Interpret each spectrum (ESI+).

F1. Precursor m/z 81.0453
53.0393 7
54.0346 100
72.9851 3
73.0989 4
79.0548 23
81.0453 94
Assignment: Losses from the precursor: HCN to 54.0346. Fragments with one fitting formula: 54.0346 C3H4N+, 53.0393 C4H5+. No formula scored well. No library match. RT 8.9 min.

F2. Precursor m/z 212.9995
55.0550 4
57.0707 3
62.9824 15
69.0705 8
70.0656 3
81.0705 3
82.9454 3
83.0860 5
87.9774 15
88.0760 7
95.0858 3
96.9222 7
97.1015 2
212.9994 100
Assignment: No formula scored well. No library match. RT 0.4 min.

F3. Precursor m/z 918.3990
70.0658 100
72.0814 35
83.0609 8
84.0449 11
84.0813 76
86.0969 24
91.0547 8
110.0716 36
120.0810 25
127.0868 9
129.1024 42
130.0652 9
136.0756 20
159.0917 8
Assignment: Fragments with one fitting formula: 159.0917 C10H11N2+, 130.0652 C9H8N+, 127.0868 C6H11N2O+, 120.0810 C8H10N+, 110.0716 C5H8N3+, 91.0547 C7H7+, 86.0969 C5H12N+, 84.0813 C5H10N+, 84.0449 C4H6NO+, 83.0609 C4H7N2+, 72.0814 C4H10N+, 70.0658 C4H8N+. Often a marker: 120.0810 (phenylalanine immonium), 110.0716 (histidine immonium), 86.0969 (leucine or isoleucine immonium); isomers are possible. No formula scored well. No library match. RT 4.5 min.

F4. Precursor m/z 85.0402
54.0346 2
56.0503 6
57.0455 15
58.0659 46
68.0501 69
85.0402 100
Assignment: Likely formula C3H4N2O ([M+H]+, ion C3H5N2O+). RT 9.9 min.

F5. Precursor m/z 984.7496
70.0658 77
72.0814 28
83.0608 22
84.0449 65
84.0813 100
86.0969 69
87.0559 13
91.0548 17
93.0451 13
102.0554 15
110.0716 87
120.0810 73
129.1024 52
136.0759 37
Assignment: Fragments with one fitting formula: 136.0759 C8H10NO+, 120.0810 C8H10N+, 110.0716 C5H8N3+, 102.0554 C4H8NO2+, 93.0451 C5H5N2+, 91.0548 C7H7+, 87.0559 C3H7N2O+, 86.0969 C5H12N+, 84.0813 C5H10N+, 84.0449 C4H6NO+, 83.0608 C4H7N2+, 72.0814 C4H10N+, 70.0658 C4H8N+. Often a marker: 136.0759 (tyrosine immonium), 120.0810 (phenylalanine immonium), 110.0716 (histidine immonium); isomers are possible. No formula scored well. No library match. RT 4.5 min.

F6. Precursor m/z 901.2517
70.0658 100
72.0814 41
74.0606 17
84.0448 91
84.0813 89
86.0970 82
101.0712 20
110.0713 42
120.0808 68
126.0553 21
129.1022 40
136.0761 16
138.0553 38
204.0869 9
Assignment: Fragments with one fitting formula: 138.0553 C7H8NO2+, 136.0761 C8H10NO+, 126.0553 C6H8NO2+, 120.0808 C8H10N+, 110.0713 C5H8N3+, 101.0712 C4H9N2O+, 86.0970 C5H12N+, 84.0813 C5H10N+, 84.0448 C4H6NO+, 74.0606 C3H8NO+, 72.0814 C4H10N+, 70.0658 C4H8N+. Often a marker: 136.0761 (tyrosine immonium), 120.0808 (phenylalanine immonium), 110.0713 (histidine immonium); isomers are possible. No formula scored well. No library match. RT 5.2 min.

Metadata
Instrument: Q Exactive
Study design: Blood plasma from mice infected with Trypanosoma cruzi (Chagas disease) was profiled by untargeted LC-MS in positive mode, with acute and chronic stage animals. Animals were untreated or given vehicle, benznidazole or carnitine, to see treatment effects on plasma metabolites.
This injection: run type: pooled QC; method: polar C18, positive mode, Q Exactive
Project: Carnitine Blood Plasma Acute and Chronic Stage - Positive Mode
